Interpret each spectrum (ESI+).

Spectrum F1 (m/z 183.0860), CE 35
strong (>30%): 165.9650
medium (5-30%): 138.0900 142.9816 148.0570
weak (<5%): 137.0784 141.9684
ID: Ion formula probably C6H15O6+. Some main peaks are unassigned, so the spectrum may be mixed. The spectrum may be mixed. RT = 22.1 min

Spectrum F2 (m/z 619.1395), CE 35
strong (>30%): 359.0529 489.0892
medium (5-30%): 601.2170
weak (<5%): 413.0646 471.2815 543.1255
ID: Formula candidates: C23H33NaO16P+ (score 0.39, explains 78%). RT = 22.7 min

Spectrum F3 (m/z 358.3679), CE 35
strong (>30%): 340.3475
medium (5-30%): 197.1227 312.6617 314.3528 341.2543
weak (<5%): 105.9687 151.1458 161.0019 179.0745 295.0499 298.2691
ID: Ion formula probably C22H48NO2+. Some main peaks are unassigned, so the spectrum may be mixed. RT = 22.3 min

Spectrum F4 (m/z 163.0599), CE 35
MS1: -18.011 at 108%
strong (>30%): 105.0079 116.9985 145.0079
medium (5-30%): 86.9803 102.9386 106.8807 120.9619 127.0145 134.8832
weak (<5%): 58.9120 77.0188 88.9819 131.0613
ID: Ion formula probably C6H11O5+. Another ion of the same compound would help confirm this. Some main peaks are unassigned, so the spectrum may be mixed. RT = 22.5 min

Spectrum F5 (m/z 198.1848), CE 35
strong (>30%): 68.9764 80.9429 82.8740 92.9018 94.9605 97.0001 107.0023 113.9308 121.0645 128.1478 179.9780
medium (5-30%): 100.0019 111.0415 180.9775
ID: Ion formula probably C12H24NO+. Some main peaks are unassigned, so the spectrum may be mixed. RT = 23.7 min

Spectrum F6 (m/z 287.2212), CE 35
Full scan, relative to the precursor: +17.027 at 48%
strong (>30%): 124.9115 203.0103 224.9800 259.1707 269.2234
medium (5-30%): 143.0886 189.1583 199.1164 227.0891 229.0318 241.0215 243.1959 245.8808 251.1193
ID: Ion formula probably C16H31O4+. Some main peaks are unassigned, so the spectrum may be mixed. RT = 22.2 min

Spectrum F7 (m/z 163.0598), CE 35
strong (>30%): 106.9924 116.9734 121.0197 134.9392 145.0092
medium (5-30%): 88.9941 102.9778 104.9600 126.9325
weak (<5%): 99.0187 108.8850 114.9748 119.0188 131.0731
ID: Ion formula probably C6H11O5+. Another ion of the same compound would help confirm this. Some main peaks are unassigned, so the spectrum may be mixed. The spectrum may be mixed. RT = 23.4 min

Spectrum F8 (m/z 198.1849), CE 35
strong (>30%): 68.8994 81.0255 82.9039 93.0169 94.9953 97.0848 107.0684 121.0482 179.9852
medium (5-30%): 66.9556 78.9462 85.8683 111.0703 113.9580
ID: Ion formula probably C12H24NO+. Some main peaks are unassigned, so the spectrum may be mixed. The spectrum may be mixed. RT = 22.4 min

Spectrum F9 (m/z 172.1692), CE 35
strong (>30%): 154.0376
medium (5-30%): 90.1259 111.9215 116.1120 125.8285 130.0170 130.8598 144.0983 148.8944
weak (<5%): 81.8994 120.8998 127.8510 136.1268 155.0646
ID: Ion formula probably C10H22NO+. This scan alone may not settle the call. Some main peaks are unassigned, so the spectrum may be mixed. RT = 23.6 min

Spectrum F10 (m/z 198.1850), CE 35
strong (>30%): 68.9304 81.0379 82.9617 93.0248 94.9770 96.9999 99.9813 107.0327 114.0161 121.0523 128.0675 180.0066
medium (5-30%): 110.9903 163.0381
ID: Ion formula probably C12H24NO+. Some main peaks are unassigned, so the spectrum may be mixed. RT = 23.1 min

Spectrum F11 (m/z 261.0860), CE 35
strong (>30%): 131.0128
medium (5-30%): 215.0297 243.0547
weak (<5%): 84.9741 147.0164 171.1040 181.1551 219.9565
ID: Formula candidates: C13H13N2O4+ (score 0.23, explains 46%). RT = 22.2 min

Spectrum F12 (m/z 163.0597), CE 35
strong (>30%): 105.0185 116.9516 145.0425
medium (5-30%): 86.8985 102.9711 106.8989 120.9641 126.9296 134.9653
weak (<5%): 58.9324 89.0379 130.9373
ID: Ion formula probably C6H11O5+. Another ion of the same compound would help confirm this. Some main peaks are unassigned, so the spectrum may be mixed. The spectrum may be mixed. RT = 22.5 min

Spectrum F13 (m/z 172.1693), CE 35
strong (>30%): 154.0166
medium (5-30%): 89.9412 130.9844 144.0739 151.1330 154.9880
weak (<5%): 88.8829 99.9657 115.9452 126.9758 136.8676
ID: Ion formula probably C10H22NO+. This scan alone may not settle the call. Some main peaks are unassigned, so the spectrum may be mixed. RT = 23.2 min

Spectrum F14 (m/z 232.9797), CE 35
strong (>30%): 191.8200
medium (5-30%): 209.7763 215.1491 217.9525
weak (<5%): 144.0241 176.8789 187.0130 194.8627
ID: Reads as inorganic or metal-containing ion. This scan alone may not settle the call. RT = 23.4 min

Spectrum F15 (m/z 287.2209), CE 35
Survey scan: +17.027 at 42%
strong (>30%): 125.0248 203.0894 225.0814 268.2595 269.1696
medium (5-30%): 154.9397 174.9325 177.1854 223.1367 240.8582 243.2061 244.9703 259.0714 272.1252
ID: Ion formula probably C16H31O4+. This scan alone may not settle the call. Some main peaks are unassigned, so the spectrum may be mixed. RT = 22.2 min

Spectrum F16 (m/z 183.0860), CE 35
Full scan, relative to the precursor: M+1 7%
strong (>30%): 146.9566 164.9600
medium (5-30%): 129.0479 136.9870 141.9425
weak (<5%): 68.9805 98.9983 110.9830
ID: Ion formula probably C6H15O6+. Some main peaks are unassigned, so the spectrum may be mixed. RT = 23.0 min

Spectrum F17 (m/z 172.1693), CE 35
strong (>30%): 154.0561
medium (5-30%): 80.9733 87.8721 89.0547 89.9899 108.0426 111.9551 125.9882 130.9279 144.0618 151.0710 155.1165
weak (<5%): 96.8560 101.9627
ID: Ion formula probably C10H22NO+. Some main peaks are unassigned, so the spectrum may be mixed. The spectrum may be mixed. RT = 22.4 min

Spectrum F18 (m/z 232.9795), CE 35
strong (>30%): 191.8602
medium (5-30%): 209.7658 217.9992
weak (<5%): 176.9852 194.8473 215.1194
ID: Reads as inorganic or metal-containing ion. RT = 23.7 min

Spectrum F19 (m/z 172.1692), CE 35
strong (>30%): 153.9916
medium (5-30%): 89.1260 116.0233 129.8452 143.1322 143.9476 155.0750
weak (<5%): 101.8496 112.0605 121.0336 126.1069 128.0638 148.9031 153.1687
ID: Ion formula probably C10H22NO+. Some main peaks are unassigned, so the spectrum may be mixed. The spectrum may be mixed. RT = 23.7 min

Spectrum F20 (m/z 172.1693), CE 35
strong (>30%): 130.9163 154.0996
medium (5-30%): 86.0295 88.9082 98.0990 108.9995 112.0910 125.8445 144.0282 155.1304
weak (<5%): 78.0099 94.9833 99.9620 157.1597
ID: Ion formula probably C10H22NO+. This scan alone may not settle the call. Some main peaks are unassigned, so the spectrum may be mixed. The spectrum may be mixed. RT = 22.4 min

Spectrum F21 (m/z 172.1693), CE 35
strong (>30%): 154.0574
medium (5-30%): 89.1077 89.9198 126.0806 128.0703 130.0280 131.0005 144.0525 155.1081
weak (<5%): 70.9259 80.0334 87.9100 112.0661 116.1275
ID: Ion formula probably C10H22NO+. Some main peaks are unassigned, so the spectrum may be mixed. RT = 22.8 min

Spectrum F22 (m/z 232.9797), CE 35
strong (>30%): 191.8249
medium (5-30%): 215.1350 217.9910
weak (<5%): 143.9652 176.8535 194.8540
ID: Reads as inorganic or metal-containing ion. RT = 23.8 min

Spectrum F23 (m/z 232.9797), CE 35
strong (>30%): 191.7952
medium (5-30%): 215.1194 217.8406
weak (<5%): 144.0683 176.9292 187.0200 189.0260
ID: Reads as inorganic or metal-containing ion. This scan alone may not settle the call. RT = 23.2 min

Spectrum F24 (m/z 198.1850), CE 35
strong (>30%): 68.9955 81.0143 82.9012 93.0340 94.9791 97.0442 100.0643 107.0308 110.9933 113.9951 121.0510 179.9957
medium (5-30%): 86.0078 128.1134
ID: Ion formula probably C12H24NO+. Some main peaks are unassigned, so the spectrum may be mixed. RT = 23.8 min

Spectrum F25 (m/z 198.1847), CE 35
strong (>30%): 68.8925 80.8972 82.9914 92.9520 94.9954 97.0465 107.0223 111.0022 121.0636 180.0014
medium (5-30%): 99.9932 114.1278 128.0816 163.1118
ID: Unassigned. RT = 23.0 min

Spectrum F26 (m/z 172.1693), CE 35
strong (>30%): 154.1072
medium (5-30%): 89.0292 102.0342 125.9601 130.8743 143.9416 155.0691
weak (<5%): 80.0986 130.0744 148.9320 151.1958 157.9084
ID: Ion formula probably C10H22NO+. This scan alone may not settle the call. Some main peaks are unassigned, so the spectrum may be mixed. The spectrum may be mixed. RT = 22.9 min

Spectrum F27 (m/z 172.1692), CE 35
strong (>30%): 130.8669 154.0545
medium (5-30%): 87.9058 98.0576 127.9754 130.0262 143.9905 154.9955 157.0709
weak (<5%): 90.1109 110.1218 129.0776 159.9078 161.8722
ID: Ion formula probably C10H22NO+. Some main peaks are unassigned, so the spectrum may be mixed. RT = 23.3 min

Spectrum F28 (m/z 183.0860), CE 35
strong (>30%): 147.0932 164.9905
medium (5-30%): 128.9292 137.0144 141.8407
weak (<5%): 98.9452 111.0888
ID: Ion formula probably C6H15O6+. Some main peaks are unassigned, so the spectrum may be mixed. The spectrum may be mixed. RT = 22.9 min

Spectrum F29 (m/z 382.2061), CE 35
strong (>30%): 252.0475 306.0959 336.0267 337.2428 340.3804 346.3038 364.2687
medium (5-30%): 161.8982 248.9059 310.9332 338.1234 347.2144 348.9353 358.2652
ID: Unassigned. RT = 23.4 min

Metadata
Listed for the study as a whole: Petroselinum crispum, blank sample
MS platform: LTQ-FT (Thermo Fisher Scientific)
Sample: cultivar: Paramount; tissue: shoot; treatment: greenhouse grown, 15N labeled; organism: Petroselinum crispum
Project: LC-MS analysis of parsley
